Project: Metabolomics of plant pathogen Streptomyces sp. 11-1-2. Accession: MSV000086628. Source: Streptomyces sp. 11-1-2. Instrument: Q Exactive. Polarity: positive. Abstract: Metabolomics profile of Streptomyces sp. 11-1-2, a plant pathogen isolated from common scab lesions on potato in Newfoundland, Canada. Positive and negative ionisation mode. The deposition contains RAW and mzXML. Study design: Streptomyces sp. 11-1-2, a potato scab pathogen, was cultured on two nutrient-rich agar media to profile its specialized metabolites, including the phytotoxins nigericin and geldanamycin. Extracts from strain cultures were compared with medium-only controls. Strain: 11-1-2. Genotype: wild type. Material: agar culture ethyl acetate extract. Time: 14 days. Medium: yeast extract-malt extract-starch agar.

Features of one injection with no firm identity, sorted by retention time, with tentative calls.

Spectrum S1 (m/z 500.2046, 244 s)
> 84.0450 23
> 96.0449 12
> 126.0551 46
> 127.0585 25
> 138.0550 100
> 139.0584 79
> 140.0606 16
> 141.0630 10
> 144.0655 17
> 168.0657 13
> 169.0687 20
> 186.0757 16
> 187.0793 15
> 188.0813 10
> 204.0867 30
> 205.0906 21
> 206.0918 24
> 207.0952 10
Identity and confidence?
Low-mass fragments fit 168.0657 C8H10NO3+, 144.0655 C6H10NO3+, 138.0550 C7H8NO2+, 126.0551 C6H8NO2+, 96.0449 C5H6NO+.

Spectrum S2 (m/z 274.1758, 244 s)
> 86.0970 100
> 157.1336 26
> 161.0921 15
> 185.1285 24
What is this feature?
Ion C12H24N3O4+, likely [M+H]+ of C12H23N3O4; structure open. Confidence 0.99.
Candidates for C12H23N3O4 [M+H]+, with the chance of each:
Ile-Ala-Ala, CCC(C)C(N)C(=O)NC(C)C(=O)NC(C)C(=O)O, p=13%
Leu-Ala-Ala, CC(C)CC(N)C(=O)NC(C)C(=O)NC(C)C(=O)O, p=7%
Ala-Ile-Ala, CCC(C)C(NC(=O)C(C)N)C(=O)NC(C)C(=O)O, p=5%
Ala-Leu-Ala, CC(C)CC(NC(=O)C(C)N)C(=O)NC(C)C(=O)O, p=3%
other, p=72%
Fragment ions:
m/z 86.0970 C5H12N+
m/z 157.1336 C8H17N2O+
m/z 161.0921 C6H13N2O3+
m/z 185.1285 C9H17N2O2+

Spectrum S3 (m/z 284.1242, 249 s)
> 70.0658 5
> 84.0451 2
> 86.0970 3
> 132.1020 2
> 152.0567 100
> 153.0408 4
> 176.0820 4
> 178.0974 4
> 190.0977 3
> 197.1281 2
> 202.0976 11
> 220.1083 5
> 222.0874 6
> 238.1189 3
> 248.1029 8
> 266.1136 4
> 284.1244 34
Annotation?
Best ion formula, uncertain: C12H18N3O5+. This spectrum alone may not be enough to confirm it.

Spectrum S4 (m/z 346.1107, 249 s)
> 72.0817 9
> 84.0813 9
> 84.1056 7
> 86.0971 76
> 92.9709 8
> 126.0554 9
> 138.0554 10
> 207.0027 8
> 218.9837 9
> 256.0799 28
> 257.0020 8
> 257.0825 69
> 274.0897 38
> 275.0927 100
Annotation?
Ion C12H21NNaO9+, likely [M+Na]+ of C12H21NO9; structure open.

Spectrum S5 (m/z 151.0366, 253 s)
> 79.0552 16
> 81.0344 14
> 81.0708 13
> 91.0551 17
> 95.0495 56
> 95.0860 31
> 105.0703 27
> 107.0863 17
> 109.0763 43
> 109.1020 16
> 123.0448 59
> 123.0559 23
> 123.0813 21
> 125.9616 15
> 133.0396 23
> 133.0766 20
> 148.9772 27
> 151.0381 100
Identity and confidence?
Best ion formula, uncertain: C6H8NaO3+. Another ion of the same compound would help confirm this.

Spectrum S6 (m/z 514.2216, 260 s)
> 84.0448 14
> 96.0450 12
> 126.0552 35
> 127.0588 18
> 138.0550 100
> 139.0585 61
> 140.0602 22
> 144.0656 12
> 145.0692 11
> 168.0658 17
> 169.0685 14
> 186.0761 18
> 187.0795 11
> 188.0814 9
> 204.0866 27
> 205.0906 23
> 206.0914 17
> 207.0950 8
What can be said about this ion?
Low-mass fragments fit 168.0658 C8H10NO3+, 144.0656 C6H10NO3+, 138.0550 C7H8NO2+, 126.0552 C6H8NO2+, 96.0450 C5H6NO+, 84.0448 C4H6NO+.

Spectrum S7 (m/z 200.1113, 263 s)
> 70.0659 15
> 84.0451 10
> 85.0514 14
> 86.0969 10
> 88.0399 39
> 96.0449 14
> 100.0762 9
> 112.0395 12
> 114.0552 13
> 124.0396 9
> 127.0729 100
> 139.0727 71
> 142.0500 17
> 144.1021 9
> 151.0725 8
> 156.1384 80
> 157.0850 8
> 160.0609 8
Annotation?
Low-mass fragments fit 100.0762 C5H10NO+, 96.0449 C5H6NO+, 86.0969 C5H12N+.

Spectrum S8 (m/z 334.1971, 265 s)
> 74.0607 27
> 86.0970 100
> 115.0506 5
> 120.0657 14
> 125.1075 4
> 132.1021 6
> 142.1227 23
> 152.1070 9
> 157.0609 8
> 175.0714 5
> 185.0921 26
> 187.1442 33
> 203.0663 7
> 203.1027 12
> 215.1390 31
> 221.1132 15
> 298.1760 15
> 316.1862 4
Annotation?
Tentatively Thr-Thr-Ile, CCC(C)C(NC(=O)C(NC(=O)C(N)C(C)O)C(C)O)C(=O)O or a related isomer (C14H27N3O6, [M+H]+). Confidence 0.50.
Fragment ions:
m/z 74.0607 C3H8NO+
m/z 86.0970 C5H12N+
m/z 115.0506 C4H7N2O2+
m/z 120.0657 C4H10NO3+
m/z 132.1021 C6H14NO2+
m/z 142.1227 C8H16NO+
m/z 152.1070 C9H14NO+
m/z 157.0609 C6H9N2O3+
m/z 175.0714 C6H11N2O4+
m/z 185.0921 C8H13N2O3+
m/z 187.1442 C9H19N2O2+
m/z 203.0663 C7H11N2O5+
m/z 203.1027 C8H15N2O4+
m/z 215.1390 C10H19N2O3+
m/z 221.1132 C8H17N2O5+
m/z 298.1760 C14H24N3O4+
